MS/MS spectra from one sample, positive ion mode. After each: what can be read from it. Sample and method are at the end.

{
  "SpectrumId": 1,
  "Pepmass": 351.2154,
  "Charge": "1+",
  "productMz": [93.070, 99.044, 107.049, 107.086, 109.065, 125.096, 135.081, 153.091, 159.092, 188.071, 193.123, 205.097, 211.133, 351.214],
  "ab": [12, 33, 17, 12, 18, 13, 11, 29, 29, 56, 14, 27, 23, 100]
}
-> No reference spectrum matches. Formula: undetermined. Fragments with one fitting formula: 159.092 C10H11N2+, 153.091 C9H13O2+, 135.081 C9H11O+, 125.096 C8H13O+, 109.065 C7H9O+, 107.086 C8H11+, 107.049 C7H7O+, 99.044 C5H7O2+, 93.070 C7H9+. Elutes at 3.4 min.

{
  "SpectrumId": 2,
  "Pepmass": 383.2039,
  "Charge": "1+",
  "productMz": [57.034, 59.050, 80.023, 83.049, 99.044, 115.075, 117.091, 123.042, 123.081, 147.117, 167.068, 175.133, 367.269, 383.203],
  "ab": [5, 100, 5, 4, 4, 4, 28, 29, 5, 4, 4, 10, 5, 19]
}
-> Ion C18H32NaO7+, likely [M+Na]+ of C18H32O7; structure open. Another ion of the same compound would help confirm this. Elutes at 3.5 min.
Fragment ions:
  383.203 precursor
  175.133 C9H19O3+
  147.117 C11H15+
  123.081 C8H11O+
  123.042 C5H8NaO2+
  117.091 C6H13O2+
  115.075 C6H11O2+
  99.044 C5H7O2+
  59.050 C3H7O+
  57.034 C3H5O+

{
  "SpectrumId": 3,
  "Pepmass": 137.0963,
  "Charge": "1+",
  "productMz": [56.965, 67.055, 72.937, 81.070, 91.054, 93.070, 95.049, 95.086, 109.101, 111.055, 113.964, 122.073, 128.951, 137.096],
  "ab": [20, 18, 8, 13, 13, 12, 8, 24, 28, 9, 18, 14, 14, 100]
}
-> Ion C9H13O+, likely [M+H]+ of C9H12O; structure open. Elutes at 3.5 min.
Fragment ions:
  137.096 precursor
  122.073 C8H10O+•
  109.101 C8H13+ loss of CO
  95.086 C7H11+ loss of C2H2O
  95.049 C6H7O+ loss of C3H6
  93.070 C7H9+ loss of C2H4O
  91.054 C7H7+ loss of C2H6O
  81.070 C6H9+ loss of C3H4O
  67.055 C5H7+ loss of C4H6O

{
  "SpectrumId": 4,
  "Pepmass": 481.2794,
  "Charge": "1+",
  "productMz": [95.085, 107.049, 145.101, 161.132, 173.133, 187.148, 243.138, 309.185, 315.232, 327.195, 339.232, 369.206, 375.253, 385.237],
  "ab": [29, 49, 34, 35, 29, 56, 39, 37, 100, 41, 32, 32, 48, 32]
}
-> Ion C26H41O8+, likely [M+H]+ of C26H40O8; structure open. Elutes at 3.5 min.
Fragment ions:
  385.237 C24H33O4+ loss of C2H8O4
  375.253 C23H35O4+ loss of C3H6O4
  369.206 C23H29O4+ loss of C3H12O4
  339.232 C23H31O2+ loss of C3H10O6
  315.232 C21H31O2+ loss of C5H10O6
  243.138 C16H19O2+
  187.148 C14H19+
  173.133 C13H17+
  161.132 C12H17+
  145.101 C11H13+
  107.049 C7H7O+
  95.085 C7H11+

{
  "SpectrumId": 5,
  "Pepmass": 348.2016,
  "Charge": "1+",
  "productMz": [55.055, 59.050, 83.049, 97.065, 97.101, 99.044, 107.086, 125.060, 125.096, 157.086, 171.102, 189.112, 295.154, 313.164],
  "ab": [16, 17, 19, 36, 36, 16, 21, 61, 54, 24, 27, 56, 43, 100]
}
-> Tentative composition C16H30NO7+. Elutes at 3.5 min.
Fragment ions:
  313.164 C16H25O6+ loss of H2O + NH3
  295.154 C16H23O5+ loss of 2 H2O + NH3
  189.112 C9H17O4+ loss of C7H13NO3
  171.102 C9H15O3+ loss of C7H15NO4
  157.086 C8H13O3+ loss of C8H17NO4
  125.096 C8H13O+
  125.060 C7H9O2+
  107.086 C8H11+
  99.044 C5H7O2+
  97.101 C7H13+
  97.065 C6H9O+
  83.049 C5H7O+
  59.050 C3H7O+
  55.055 C4H7+

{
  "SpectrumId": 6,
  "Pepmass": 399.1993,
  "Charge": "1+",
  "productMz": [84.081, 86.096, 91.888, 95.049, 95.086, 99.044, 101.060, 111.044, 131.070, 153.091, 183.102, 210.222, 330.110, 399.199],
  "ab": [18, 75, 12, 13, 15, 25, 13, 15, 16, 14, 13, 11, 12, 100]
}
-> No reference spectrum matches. Formula: undetermined. Fragments with one fitting formula: 153.091 C9H13O2+, 131.070 C6H11O3+, 111.044 C6H7O2+, 101.060 C5H9O2+, 99.044 C5H7O2+, 95.086 C7H11+, 95.049 C6H7O+, 86.096 C5H12N+, 84.081 C5H10N+. Elutes at 3.5 min.

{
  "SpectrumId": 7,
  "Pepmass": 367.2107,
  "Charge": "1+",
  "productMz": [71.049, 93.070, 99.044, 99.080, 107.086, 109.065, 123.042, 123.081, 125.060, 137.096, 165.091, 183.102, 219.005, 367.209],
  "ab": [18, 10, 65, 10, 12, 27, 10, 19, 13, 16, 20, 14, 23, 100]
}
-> Tentative composition C18H32NaO6+. Elutes at 3.5 min.
Fragment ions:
  367.209 precursor
  183.102 C10H15O3+ loss of C8H17NaO3
  165.091 C10H13O2+
  137.096 C9H13O+
  125.060 C7H9O2+
  123.081 C8H11O+
  123.042 C5H8NaO2+
  109.065 C7H9O+
  107.086 C8H11+
  99.080 C6H11O+
  99.044 C5H7O2+
  93.070 C7H9+
  71.049 C4H7O+

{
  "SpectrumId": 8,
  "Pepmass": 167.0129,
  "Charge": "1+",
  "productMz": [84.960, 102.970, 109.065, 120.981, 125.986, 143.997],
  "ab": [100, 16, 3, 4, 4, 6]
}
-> Likely inorganic or metal-containing ion. Elutes at 3.5 min.

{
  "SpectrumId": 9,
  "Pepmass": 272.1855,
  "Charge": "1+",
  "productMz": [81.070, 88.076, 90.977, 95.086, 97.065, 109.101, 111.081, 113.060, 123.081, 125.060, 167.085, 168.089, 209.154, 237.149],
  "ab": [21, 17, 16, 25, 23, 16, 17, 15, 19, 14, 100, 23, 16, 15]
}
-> Tentative composition C14H26NO4+. Elutes at 3.5 min.
Fragment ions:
  237.149 C14H21O3+ loss of H2O + NH3
  209.154 C13H21O2+ loss of CH5NO2
  125.060 C7H9O2+ loss of C7H17NO2
  123.081 C8H11O+ loss of C6H15NO3
  113.060 C6H9O2+ loss of C8H17NO2
  111.081 C7H11O+ loss of C7H15NO3
  109.101 C8H13+ loss of C6H13NO4
  97.065 C6H9O+ loss of C8H17NO3
  95.086 C7H11+ loss of C7H15NO4
  81.070 C6H9+ loss of C8H17NO4

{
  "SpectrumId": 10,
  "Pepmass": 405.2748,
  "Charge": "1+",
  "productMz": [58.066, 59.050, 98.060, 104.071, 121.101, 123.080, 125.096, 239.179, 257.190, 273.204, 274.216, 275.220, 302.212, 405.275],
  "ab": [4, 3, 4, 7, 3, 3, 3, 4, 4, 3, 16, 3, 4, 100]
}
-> Ion C23H37N2O4+, likely [M+H]+ of C23H36N2O4; structure open. Elutes at 3.5 min.
Fragment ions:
  405.275 precursor
  302.212 C19H28NO2+ loss of C4H9NO2
  274.216 C18H28NO+ loss of C5H9NO3
  257.190 C18H25O+ loss of C5H12N2O3
  239.179 C18H23+ loss of C5H14N2O4
  125.096 C8H13O+
  123.080 C8H11O+
  121.101 C9H13+
  104.071 C4H10NO2+
  98.060 C5H8NO+
  59.050 C3H7O+
  58.066 C3H8N+

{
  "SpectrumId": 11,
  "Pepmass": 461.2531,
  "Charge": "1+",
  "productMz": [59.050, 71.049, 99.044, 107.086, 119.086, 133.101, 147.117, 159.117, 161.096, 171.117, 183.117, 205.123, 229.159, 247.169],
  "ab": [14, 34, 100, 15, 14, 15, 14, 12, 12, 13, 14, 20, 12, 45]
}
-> Ion C26H37O7+, likely [M+H]+ of C26H36O7; structure open. Elutes at 3.6 min.
Fragment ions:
  247.169 C16H23O2+
  229.159 C16H21O+
  205.123 C13H17O2+
  183.117 C14H15+
  171.117 C13H15+
  161.096 C11H13O+
  159.117 C12H15+
  147.117 C11H15+
  133.101 C10H13+
  119.086 C9H11+
  107.086 C8H11+
  99.044 C5H7O2+
  71.049 C4H7O+
  59.050 C3H7O+

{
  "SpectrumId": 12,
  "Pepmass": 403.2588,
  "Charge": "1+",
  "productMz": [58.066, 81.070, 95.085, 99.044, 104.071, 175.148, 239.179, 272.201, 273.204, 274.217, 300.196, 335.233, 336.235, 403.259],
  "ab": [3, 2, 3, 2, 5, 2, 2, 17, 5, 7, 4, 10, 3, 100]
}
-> Tentatively Mandelicacidbenzylester, CC(C)(NC(=O)C1CCC2C3CCC4NC(=O)C=CC4(C)C3CCC12C)C(=O)O (C23H34N2O4, [M+H]+). Elutes at 3.6 min.
Fragment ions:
  403.259 precursor
  335.233 C19H31N2O3+ loss of C4H4O
  300.196 C19H26NO2+ loss of C4H9NO2
  274.217 C18H28NO+ loss of C5H7NO3
  272.201 C18H26NO+ loss of C5H9NO3
  239.179 C18H23+ loss of C5H12N2O4
  175.148 C13H19+
  104.071 C4H10NO2+
  99.044 C5H7O2+
  95.085 C7H11+
  81.070 C6H9+
  58.066 C3H8N+
Ranked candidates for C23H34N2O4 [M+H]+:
  Mandelicacidbenzylester, CC(C)(NC(=O)C1CCC2C3CCC4NC(=O)C=CC4(C)C3CCC12C)C(=O)O 0.54
  none of these 0.46

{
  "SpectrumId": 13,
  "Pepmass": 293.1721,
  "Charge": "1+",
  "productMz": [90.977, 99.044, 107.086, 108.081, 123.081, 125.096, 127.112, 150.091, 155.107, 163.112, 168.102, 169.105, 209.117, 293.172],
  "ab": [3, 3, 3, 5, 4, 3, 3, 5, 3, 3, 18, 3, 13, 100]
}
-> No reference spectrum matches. Formula: undetermined. Fragments with one fitting formula: 155.107 C9H15O2+, 127.112 C8H15O+, 125.096 C8H13O+, 123.081 C8H11O+, 108.081 C7H10N+, 107.086 C8H11+, 99.044 C5H7O2+. Elutes at 3.6 min.

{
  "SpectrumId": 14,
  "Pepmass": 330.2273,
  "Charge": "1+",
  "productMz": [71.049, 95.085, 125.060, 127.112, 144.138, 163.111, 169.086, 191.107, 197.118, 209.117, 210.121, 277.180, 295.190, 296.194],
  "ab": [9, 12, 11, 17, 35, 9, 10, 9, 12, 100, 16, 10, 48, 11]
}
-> Ion formula C17H32NO5+; adduct and structure open. Elutes at 3.6 min.
Fragment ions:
  295.190 C17H27O4+ loss of H2O + NH3
  277.180 C17H25O3+ loss of 2 H2O + NH3
  197.118 C11H17O3+ loss of C6H15NO2
  169.086 C9H13O3+ loss of C8H19NO2
  163.111 C11H15O+ loss of C6H17NO4
  127.112 C8H15O+
  125.060 C7H9O2+
  95.085 C7H11+
  71.049 C4H7O+

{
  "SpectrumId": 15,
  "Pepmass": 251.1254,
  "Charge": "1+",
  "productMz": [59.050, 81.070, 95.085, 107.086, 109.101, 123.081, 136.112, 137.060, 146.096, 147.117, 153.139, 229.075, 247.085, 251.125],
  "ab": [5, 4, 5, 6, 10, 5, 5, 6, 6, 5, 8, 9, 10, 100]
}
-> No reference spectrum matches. Formula: undetermined. Fragments with one fitting formula: 146.096 C10H12N+, 123.081 C8H11O+, 109.101 C8H13+, 107.086 C8H11+, 95.085 C7H11+, 81.070 C6H9+, 59.050 C3H7O+. Elutes at 3.6 min.

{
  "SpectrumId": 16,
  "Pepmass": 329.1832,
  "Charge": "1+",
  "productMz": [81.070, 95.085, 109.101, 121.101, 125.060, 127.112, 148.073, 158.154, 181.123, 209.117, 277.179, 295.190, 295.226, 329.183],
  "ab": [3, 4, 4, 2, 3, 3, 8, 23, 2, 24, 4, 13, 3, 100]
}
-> Tentative composition C17H26N2NaO3+. This scan alone may not settle the call. Elutes at 3.6 min.
Fragment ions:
  329.183 precursor
  277.179 C17H25O3+ loss of HN2Na
  209.117 C12H17O3+ loss of C5H9N2Na
  181.123 C11H17O2+ loss of C6H9N2NaO
  158.154 C9H20NO+ loss of C8H6NNaO2
  148.073 C7H11NNaO+ loss of C10H15NO2
  127.112 C8H15O+
  125.060 C7H9O2+
  121.101 C9H13+
  109.101 C8H13+
  95.085 C7H11+
  81.070 C6H9+

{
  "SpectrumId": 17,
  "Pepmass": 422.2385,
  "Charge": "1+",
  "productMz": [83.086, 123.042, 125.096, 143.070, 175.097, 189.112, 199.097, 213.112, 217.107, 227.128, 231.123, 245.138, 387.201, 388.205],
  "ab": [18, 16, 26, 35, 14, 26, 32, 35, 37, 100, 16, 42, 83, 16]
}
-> Tentative composition C19H36NO9+. Elutes at 3.7 min.
Fragment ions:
  387.201 C19H31O8+ loss of H2O + NH3
  245.138 C12H21O5+ loss of C7H15NO4
  231.123 C11H19O5+ loss of C8H17NO4
  227.128 C12H19O4+ loss of C7H17NO5
  217.107 C10H17O5+
  213.112 C11H17O4+
  199.097 C10H15O4+
  189.112 C9H17O4+
  175.097 C8H15O4+
  143.070 C7H11O3+
  125.096 C8H13O+
  83.086 C6H11+

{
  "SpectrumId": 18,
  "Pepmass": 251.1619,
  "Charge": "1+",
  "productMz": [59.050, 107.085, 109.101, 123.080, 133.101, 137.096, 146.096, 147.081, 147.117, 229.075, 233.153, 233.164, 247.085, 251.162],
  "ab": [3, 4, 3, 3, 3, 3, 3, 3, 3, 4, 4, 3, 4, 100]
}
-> Tentative composition C13H24NaO3+. This scan alone may not settle the call. Elutes at 3.7 min.

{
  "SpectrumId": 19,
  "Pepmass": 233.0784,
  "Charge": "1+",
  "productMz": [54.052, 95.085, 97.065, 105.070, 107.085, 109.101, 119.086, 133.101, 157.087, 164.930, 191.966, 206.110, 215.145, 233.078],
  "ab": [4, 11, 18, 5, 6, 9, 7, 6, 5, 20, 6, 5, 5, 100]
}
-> Ion C11H14NaO4+, likely [M+Na]+ of C11H14O4; structure open. This scan alone may not settle the call. Elutes at 3.7 min.
Fragment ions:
  233.078 precursor
  157.087 C8H13O3+ loss of C3HNaO
  119.086 C9H11+ loss of C2H3NaO4
  109.101 C8H13+ loss of C3HNaO4
  107.085 C8H11+ loss of C3H3NaO4
  105.070 C8H9+ loss of C3H5NaO4
  97.065 C6H9O+ loss of C5H5NaO3
  95.085 C7H11+ loss of C4H3NaO4
Ranked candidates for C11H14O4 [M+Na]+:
  COc1ccc(CCC(=O)O)cc1OC 0.36
  COc1ccc(OC)c(CCC(=O)O)c1 0.03
  methyl 2-(3,4-dimethoxyphenyl)acetate, COC(=O)Cc1ccc(OC)c(OC)c1 0.03
  none of these 0.58

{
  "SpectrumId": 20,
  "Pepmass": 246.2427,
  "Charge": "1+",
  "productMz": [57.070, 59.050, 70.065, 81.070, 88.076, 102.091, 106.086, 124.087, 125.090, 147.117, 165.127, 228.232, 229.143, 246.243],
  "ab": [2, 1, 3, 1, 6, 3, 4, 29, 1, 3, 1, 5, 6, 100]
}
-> Ion formula C14H32NO2+; adduct and structure open. Elutes at 3.7 min.

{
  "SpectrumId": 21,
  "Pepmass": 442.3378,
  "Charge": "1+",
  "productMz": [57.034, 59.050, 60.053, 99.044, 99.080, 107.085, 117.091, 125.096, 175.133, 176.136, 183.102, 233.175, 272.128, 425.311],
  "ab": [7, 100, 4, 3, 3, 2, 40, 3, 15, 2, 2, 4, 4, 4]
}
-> Tentatively PPG (7), CC(O)COC(C)COC(C)COC(C)COC(C)COC(C)COC(C)CO (C21H44O8, [M+NH4]+). Class: Organooxygen compounds. Elutes at 3.7 min.
Fragment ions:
  175.133 C9H19O3+
  117.091 C6H13O2+
  59.050 C3H7O+
  57.034 C3H5O+
Ranked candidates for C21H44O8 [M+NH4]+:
  PPG (7), CC(O)COC(C)COC(C)COC(C)COC(C)COC(C)COC(C)CO 0.70
  CC(O)COCC(C)OCC(C)OCC(C)OCC(C)OCC(C)OCC(C)O 0.05
  none of these 0.25

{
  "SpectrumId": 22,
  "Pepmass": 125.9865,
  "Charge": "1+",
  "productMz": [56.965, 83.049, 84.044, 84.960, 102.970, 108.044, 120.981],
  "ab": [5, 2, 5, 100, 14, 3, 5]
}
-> Reads as calcium adduct ion (CaC3H4NO2+). Elutes at 3.7 min.

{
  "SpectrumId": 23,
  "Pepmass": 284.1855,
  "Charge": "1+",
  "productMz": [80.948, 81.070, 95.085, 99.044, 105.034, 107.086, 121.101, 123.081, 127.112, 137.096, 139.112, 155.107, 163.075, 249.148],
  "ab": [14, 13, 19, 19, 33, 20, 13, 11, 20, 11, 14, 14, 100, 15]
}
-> Tentative composition C15H26NO4+. Elutes at 3.7 min.
Fragment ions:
  249.148 C15H21O3+ loss of H2O + NH3
  155.107 C9H15O2+ loss of C6H11NO2
  139.112 C9H15O+ loss of C6H11NO3
  137.096 C9H13O+ loss of C6H13NO3
  127.112 C8H15O+ loss of C7H11NO3
  123.081 C8H11O+ loss of C7H15NO3
  121.101 C9H13+ loss of C6H13NO4
  107.086 C8H11+ loss of C7H15NO4
  105.034 C7H5O+ loss of C8H21NO3
  99.044 C5H7O2+ loss of C10H19NO2
  95.085 C7H11+ loss of C8H15NO4
  81.070 C6H9+
Ranked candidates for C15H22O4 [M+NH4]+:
  4,8-Dihydroxyeudesm-7(11)-en-12,8-olide, CC1=C2CC3C(C)(O)CCCC3(C)CC2(O)OC1=O 0.14
  CC1(C)CC2C(O)C3=C(CC(C)(O)C2C1)C(=O)OC3 0.10
  none of these 0.76

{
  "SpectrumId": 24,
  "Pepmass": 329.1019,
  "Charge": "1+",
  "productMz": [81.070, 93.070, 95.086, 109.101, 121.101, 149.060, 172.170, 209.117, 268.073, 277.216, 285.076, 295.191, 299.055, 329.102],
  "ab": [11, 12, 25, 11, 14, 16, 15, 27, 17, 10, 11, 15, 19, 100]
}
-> Tentative composition C18H17O6+. Elutes at 3.7 min.

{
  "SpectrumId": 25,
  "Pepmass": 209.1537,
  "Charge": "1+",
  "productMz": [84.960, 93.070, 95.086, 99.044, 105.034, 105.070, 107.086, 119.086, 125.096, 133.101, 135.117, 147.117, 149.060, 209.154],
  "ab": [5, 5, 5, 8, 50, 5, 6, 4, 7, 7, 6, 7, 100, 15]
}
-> Ion C13H21O2+, likely [M+H]+ of C13H20O2; structure open. Some main peaks are unassigned, so the spectrum may be mixed. Elutes at 3.8 min.

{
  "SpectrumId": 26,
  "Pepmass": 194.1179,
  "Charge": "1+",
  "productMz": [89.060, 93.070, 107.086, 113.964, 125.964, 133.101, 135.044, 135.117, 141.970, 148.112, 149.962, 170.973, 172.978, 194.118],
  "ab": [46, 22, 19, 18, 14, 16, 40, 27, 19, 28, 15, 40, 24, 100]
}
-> Tentative composition C11H16NO2+. Elutes at 3.8 min.
Fragment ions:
  194.118 precursor
  148.112 C10H14N+ loss of CH2O2
  135.117 C10H15+ loss of CHNO2
  135.044 C8H7O2+ loss of C3H9N
  133.101 C10H13+ loss of CH3NO2
  107.086 C8H11+ loss of C3H5NO2
  93.070 C7H9+ loss of C4H7NO2

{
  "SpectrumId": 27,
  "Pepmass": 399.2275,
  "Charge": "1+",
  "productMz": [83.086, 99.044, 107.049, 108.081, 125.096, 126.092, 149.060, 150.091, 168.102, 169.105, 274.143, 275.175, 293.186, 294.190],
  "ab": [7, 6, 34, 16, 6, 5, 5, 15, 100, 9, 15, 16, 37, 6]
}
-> Ion C23H31N2O4+, likely [M+H]+ of C23H30N2O4; structure open. Elutes at 3.8 min.
Fragment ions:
  293.186 C16H25N2O3+ loss of C7H6O
  275.175 C16H23N2O2+ loss of C7H8O2
  274.143 C16H20NO3+ loss of C7H11NO
  168.102 C9H14NO2+
  150.091 C9H12NO+
  149.060 C9H9O2+
  126.092 C7H12NO+
  125.096 C8H13O+
  108.081 C7H10N+
  107.049 C7H7O+
  99.044 C5H7O2+
  83.086 C6H11+

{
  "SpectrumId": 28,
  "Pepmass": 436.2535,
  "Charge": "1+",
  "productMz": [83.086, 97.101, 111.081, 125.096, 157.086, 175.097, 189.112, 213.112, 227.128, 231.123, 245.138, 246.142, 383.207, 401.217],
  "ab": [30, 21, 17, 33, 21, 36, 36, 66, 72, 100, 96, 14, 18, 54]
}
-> Tentative composition C20H38NO9+. Elutes at 3.8 min.
Fragment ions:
  401.217 C20H33O8+ loss of H2O + NH3
  383.207 C20H31O7+ loss of 2 H2O + NH3
  245.138 C12H21O5+ loss of C8H17NO4
  231.123 C11H19O5+
  227.128 C12H19O4+
  213.112 C11H17O4+
  189.112 C9H17O4+
  175.097 C8H15O4+
  157.086 C8H13O3+
  125.096 C8H13O+
  111.081 C7H11O+
  97.101 C7H13+
  83.086 C6H11+

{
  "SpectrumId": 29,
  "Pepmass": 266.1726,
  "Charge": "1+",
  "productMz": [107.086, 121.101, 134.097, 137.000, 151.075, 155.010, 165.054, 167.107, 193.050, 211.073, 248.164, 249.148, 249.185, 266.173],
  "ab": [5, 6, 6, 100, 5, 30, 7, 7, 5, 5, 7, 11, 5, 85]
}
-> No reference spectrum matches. Formula: undetermined. Elutes at 3.8 min.

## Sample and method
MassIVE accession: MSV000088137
